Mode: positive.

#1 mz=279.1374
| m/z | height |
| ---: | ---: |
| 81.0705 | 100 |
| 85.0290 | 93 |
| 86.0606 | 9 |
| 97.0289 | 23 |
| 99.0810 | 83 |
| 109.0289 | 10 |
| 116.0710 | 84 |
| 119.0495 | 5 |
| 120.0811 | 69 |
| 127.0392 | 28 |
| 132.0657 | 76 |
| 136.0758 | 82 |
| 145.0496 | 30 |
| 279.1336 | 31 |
Small ions: 132.0657 C5H10NO3+, 116.0710 C5H10NO2+, 99.0810 C6H11O+, 85.0290 C4H5O2+, 81.0705 C6H9+. Candidate ion formulas, none certain: C11H23N2O4S+ (96% of fragment height). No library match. Observed at 127 s.

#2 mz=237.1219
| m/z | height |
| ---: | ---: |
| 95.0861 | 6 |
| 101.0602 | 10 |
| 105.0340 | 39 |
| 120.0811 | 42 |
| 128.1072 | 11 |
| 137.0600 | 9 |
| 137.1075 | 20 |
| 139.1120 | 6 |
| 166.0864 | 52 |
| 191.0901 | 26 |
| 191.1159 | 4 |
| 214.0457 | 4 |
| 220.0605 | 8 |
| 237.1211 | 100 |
Small ions: 137.1075 C8H13N2+, 128.1072 C7H14NO+, 120.0811 C8H10N+, 101.0602 C5H9O2+, 95.0861 C7H11+. Possible markers: 120.0811 (phenylalanine immonium). No confident formula. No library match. Observed at 128 s.

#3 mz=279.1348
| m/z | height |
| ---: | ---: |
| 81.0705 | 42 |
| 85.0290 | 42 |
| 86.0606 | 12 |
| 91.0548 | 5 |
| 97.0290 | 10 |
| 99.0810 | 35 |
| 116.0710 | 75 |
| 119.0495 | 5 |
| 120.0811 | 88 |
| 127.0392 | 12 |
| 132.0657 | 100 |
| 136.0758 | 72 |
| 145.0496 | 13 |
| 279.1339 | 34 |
Candidate ion formulas, none certain: C14H19N2O4+ (100% of fragment height). Top candidate: [M+H]+ of C14H18N2O4. Assuming C14H19N2O4+: main product ions: 132.0657 C5H10NO3+, 120.0811 C8H10N+. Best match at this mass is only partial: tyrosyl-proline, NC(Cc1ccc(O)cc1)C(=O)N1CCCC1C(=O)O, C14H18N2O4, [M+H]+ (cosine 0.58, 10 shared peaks). Observed at 129 s.

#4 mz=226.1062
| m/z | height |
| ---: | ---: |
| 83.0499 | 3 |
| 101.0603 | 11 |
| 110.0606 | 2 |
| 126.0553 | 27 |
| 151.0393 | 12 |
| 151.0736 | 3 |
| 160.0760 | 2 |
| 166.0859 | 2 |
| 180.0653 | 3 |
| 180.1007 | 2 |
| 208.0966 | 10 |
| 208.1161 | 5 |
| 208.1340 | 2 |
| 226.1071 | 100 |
Precursor loses H2O to 208.0966, C2H6O to 180.0653, C2H5NO2 to 151.0736. Small ions: 126.0553 C6H8NO2+, 110.0606 C6H8NO+, 101.0603 C5H9O2+, 83.0499 C5H7O+. No confident formula. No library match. Observed at 129 s.

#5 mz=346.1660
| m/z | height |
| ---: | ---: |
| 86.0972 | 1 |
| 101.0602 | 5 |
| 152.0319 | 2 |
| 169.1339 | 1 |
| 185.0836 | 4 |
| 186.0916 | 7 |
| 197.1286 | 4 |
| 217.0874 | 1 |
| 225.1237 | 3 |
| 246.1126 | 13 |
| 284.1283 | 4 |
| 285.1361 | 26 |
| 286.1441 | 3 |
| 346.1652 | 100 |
Small ions: 101.0602 C5H9O2+, 86.0972 C5H12N+. No confident formula. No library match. Observed at 130 s.

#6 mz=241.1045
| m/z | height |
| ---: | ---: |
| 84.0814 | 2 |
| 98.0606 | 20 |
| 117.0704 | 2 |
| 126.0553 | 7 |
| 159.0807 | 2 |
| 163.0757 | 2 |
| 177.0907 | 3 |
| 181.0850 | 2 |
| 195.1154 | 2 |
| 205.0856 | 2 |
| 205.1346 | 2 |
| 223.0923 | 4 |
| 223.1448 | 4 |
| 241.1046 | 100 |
Small ions: 117.0704 C9H9+. No confident formula. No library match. Observed at 131 s.

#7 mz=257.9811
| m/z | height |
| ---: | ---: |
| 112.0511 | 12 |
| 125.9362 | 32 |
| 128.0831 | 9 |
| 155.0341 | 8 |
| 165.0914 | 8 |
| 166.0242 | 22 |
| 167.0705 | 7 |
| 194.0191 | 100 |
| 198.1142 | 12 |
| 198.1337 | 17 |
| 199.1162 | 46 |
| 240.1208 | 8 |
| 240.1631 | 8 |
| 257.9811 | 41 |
No confident formula. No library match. Observed at 132 s.

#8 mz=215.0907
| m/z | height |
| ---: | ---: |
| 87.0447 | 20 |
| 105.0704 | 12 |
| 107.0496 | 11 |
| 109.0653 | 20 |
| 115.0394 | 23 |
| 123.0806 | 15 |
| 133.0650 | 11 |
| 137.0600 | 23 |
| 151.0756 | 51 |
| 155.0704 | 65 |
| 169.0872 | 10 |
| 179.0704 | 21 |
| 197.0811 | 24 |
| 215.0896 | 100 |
Precursor loses H2O to 197.0811, 2 H2O to 179.0704, C2H4O2 to 155.0704, CH2O2 + H2O to 151.0756. Small ions: 123.0806 C8H11O+, 115.0394 C5H7O3+, 109.0653 C7H9O+, 105.0704 C8H9+, 87.0447 C4H7O2+. No confident formula. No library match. Observed at 132 s.

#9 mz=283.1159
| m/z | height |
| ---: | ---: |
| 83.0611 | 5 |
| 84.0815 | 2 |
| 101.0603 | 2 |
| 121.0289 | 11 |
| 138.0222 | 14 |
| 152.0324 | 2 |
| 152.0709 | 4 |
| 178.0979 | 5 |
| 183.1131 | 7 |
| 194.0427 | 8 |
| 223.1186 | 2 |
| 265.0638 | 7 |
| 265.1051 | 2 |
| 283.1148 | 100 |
Precursor loses H2O to 265.1051. Small ions: 152.0709 C8H10NO2+, 101.0603 C5H9O2+, 84.0815 C5H10N+, 83.0611 C4H7N2+. Candidate ion formulas, none certain: C10H23N2O3S2+ (84% of fragment height). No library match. Observed at 136 s.

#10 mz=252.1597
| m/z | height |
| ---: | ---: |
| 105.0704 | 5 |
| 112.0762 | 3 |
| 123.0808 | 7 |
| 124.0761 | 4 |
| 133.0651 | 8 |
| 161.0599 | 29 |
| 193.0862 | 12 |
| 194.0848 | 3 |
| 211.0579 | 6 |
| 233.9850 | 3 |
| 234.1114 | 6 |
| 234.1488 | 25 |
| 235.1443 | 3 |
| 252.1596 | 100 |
Precursor loses H2O to 234.1488, C3H9N to 193.0862. The ion is C14H22NO3+. Observed at 137 s.

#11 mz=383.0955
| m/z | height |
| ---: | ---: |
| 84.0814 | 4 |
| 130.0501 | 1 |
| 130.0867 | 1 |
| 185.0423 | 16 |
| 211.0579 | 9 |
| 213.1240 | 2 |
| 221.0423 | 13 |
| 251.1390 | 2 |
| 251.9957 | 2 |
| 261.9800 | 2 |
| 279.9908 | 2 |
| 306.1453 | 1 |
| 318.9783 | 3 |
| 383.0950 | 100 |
Precursor loses C6H10O5 to 221.0423. Small ions: 130.0867 C6H12NO2+, 130.0501 C5H8NO3+, 84.0814 C5H10N+. Possible markers: 84.0814 (lysine or pipecolate immonium). No confident formula. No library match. Observed at 138 s.

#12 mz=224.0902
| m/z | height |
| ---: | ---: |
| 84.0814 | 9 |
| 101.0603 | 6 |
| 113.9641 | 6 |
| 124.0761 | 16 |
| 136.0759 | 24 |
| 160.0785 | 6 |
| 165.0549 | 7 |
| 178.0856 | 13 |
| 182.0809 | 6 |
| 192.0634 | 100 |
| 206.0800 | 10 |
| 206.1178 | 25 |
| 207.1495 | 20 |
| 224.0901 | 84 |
Precursor loses CH4O to 192.0634, CH2O2 to 178.0856. Small ions: 136.0759 C8H10NO+, 124.0761 C7H10NO+, 101.0603 C5H9O2+, 84.0814 C5H10N+. Possible markers: 136.0759 (tyrosine immonium). No confident formula. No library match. Observed at 138 s.

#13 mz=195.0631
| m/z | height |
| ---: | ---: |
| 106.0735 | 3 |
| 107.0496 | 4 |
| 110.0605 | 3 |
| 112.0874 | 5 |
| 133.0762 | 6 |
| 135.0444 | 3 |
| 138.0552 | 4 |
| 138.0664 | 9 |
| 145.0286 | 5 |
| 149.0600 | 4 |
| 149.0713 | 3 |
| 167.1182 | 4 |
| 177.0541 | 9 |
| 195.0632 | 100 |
Small ions: 138.0664 C6H8N3O+, 138.0552 C7H8NO2+. No confident formula. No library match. Observed at 138 s.

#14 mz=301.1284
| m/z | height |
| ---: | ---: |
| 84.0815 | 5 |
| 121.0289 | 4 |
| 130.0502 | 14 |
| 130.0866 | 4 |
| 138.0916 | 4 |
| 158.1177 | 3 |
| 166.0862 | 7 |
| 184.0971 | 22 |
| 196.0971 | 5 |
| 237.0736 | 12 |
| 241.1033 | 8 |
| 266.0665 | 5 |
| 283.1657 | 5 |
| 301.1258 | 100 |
Small ions: 138.0916 C8H12NO+, 130.0866 C6H12NO2+, 130.0502 C5H8NO3+, 84.0815 C5H10N+. Possible markers: 84.0815 (lysine or pipecolate immonium). No confident formula. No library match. Observed at 140 s.

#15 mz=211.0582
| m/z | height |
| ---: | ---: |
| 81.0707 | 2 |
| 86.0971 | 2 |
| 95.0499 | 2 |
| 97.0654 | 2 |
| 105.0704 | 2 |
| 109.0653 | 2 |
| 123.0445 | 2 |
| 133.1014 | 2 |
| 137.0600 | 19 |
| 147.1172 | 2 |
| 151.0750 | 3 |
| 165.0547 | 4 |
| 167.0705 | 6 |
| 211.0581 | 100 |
Likely formula C8H12O5 ([M+Na]+, ion C8H12NaO5+). This ion alone may not settle the call. Observed at 142 s.

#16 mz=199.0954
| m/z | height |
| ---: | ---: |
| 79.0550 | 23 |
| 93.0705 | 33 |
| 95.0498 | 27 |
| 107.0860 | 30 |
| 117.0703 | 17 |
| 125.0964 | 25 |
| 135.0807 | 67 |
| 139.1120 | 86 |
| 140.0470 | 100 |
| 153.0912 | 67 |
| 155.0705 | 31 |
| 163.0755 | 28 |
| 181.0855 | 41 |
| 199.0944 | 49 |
Precursor loses H2O to 181.0855, 2 H2O to 163.0755, CH2O2 to 153.0912, CH2O2 + H2O to 135.0807. Small ions: 139.1120 C9H15O+, 135.0807 C9H11O+, 107.0860 C8H11+, 95.0498 C6H7O+, 93.0705 C7H9+. No confident formula. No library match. Observed at 144 s.

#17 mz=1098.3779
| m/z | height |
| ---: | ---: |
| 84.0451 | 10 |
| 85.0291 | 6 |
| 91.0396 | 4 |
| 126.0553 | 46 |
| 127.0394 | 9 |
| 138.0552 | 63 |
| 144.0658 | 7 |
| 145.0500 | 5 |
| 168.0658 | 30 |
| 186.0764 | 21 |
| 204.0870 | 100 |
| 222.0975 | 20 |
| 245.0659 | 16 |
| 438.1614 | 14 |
Small ions: 144.0658 C6H10NO3+, 138.0552 C7H8NO2+, 127.0394 C6H7O3+, 126.0553 C6H8NO2+, 84.0451 C4H6NO+. No confident formula. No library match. Observed at 145 s.

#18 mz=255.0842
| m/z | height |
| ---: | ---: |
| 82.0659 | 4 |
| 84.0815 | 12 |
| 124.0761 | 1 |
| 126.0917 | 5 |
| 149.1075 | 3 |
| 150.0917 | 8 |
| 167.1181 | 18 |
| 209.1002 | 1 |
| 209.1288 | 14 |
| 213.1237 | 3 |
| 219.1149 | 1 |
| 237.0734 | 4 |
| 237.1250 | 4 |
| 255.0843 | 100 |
Precursor loses H2O to 237.0734. Small ions: 150.0917 C9H12NO+, 124.0761 C7H10NO+, 84.0815 C5H10N+, 82.0659 C5H8N+. Possible markers: 84.0815 (lysine or pipecolate immonium). No confident formula. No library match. Observed at 145 s.

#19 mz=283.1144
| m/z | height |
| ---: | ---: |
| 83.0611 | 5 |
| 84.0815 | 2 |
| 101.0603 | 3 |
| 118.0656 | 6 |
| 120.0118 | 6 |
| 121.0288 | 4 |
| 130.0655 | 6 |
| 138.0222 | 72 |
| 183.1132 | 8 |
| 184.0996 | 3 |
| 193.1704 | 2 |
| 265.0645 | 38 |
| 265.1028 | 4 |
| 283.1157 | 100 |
Small ions: 83.0611 C4H7N2+. No confident formula. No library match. Observed at 147 s.

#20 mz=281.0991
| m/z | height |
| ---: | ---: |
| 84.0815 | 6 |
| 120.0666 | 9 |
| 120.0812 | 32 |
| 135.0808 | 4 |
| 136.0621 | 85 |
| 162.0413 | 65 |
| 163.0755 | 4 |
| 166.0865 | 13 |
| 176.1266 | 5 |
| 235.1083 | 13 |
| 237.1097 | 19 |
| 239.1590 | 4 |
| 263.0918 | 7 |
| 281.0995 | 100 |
Precursor loses CO2 to 237.1097. Tentatively 3-hydroxy-2-(7H-purin-6-ylcarbamoylamino)butanoic acid, CC(O)C(NC(=O)Nc1ncnc2nc[nH]c12)C(=O)O (C10H12N6O4, [M+H]+). A better scan would help confirm this. Observed at 147 s.
Ranked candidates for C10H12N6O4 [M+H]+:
  3-hydroxy-2-(7H-purin-6-ylcarbamoylamino)butanoic acid, CC(O)C(NC(=O)Nc1ncnc2nc[nH]c12)C(=O)O: 52%
  other: 48%

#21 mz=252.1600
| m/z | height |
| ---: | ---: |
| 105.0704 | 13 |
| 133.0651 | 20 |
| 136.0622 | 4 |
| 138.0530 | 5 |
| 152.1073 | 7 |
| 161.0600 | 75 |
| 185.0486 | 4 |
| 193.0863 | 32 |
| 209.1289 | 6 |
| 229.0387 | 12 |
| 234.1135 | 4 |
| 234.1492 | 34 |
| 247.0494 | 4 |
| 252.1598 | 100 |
Precursor loses H2O to 234.1492, C3H9N to 193.0863. The ion is C14H22NO3+. A better scan would help confirm this. Observed at 148 s.

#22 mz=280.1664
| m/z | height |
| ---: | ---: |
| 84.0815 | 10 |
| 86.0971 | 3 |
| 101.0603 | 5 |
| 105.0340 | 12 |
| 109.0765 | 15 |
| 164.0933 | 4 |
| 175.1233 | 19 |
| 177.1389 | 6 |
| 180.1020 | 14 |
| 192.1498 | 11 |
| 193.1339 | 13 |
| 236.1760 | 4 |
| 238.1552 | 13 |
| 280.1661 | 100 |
Precursor loses C2H2O to 238.1552, CO2 to 236.1760. Likely formula C14H21N3O3 ([M+H]+, ion C14H22N3O3+). Observed at 151 s.

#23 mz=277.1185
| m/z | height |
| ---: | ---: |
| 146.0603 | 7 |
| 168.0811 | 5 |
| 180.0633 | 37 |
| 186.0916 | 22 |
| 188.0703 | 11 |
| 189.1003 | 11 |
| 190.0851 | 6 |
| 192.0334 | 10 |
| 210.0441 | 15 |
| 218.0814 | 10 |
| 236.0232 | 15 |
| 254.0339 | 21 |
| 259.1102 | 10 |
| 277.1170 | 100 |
No confident formula. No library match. Observed at 155 s.

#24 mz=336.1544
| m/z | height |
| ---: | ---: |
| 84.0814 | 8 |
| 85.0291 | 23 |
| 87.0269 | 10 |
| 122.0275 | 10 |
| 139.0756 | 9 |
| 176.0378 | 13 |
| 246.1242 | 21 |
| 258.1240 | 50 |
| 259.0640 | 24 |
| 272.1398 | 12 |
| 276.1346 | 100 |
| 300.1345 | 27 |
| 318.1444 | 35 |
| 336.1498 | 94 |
Precursor loses H2O to 318.1444, 2 H2O to 300.1345, C2H4O2 to 276.1346, CH2O2 + H2O to 272.1398. Candidate ion formulas, none certain: C16H22N3O5+ (83% of fragment height). Top candidate: [M+H]+ of C16H21N3O5. Assuming C16H22N3O5+: fragments: 276.1346 C14H18N3O3+, 258.1240 C14H16N3O2+. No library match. Observed at 155 s.

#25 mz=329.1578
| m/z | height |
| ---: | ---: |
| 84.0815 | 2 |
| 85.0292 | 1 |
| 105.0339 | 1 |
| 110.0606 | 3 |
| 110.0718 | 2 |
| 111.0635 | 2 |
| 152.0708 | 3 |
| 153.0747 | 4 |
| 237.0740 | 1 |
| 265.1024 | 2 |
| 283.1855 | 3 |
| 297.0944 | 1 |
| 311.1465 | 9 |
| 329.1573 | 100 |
Small ions: 110.0606 C6H8NO+, 85.0292 C4H5O2+, 84.0815 C5H10N+. Possible markers: 84.0815 (lysine or pipecolate immonium). No confident formula. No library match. Observed at 158 s.

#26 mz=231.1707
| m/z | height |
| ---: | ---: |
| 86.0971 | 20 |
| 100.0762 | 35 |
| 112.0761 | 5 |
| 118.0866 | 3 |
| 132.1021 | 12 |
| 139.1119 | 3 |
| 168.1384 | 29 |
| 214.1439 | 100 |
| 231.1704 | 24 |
Precursor loses NH3 to 214.1439. [M+H]+ of C11H22N2O3; a weak lead is 2-(5-aminopentanoylamino)-4-methylpentanoic acid, CC(C)CC(NC(=O)CCCCN)C(=O)O or something close to it. Observed at 159 s.
Ranked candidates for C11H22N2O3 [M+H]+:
  2-(5-aminopentanoylamino)-4-methylpentanoic acid, CC(C)CC(NC(=O)CCCCN)C(=O)O: 64%
  other: 36%

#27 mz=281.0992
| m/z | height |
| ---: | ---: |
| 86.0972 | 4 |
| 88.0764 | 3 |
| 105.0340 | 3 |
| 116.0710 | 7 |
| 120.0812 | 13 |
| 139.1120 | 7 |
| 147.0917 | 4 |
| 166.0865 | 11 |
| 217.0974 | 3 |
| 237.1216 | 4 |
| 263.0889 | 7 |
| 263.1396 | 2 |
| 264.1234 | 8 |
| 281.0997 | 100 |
Precursor loses H2O to 263.0889. Small ions: 147.0917 C9H11N2+, 139.1120 C9H15O+, 116.0710 C5H10NO2+, 88.0764 C4H10NO+. No confident formula. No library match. Observed at 160 s.

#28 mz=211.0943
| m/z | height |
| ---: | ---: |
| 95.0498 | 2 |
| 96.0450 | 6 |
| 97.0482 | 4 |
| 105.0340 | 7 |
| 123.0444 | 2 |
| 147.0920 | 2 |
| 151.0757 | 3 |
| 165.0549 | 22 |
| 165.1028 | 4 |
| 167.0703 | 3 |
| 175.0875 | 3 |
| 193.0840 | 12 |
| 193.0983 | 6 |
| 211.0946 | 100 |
Precursor loses H2O to 193.0840. Likely formula C9H16O4 ([M+Na]+, ion C9H16NaO4+). Observed at 162 s.

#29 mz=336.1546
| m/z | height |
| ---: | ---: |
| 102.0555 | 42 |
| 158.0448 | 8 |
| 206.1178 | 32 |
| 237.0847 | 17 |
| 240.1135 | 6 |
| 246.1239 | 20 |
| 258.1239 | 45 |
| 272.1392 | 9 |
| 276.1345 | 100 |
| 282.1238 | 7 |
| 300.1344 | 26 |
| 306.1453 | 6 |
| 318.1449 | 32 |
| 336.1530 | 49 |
Precursor loses H2O to 318.1449, 2 H2O to 300.1344, C2H4O2 to 276.1345. Fragment formulas: 276.1345 C14H18N3O3+, 258.1239 C14H16N3O2+, 102.0555 C4H8NO2+. Likely formula C16H21N3O5 ([M+H]+, ion C16H22N3O5+). Observed at 162 s.

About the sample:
Organism: Mus musculus
Instrument: Q Exactive
Preparation in this study: Extraction with Phree phospholipid removal kit; LC-MS/MS on Q Exactive.
Study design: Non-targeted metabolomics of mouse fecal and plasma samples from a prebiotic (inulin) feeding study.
Extract: Phree phospholipid removal kit
Treatment: inulin prebiotic
Study: Plasma and Fecal Samples
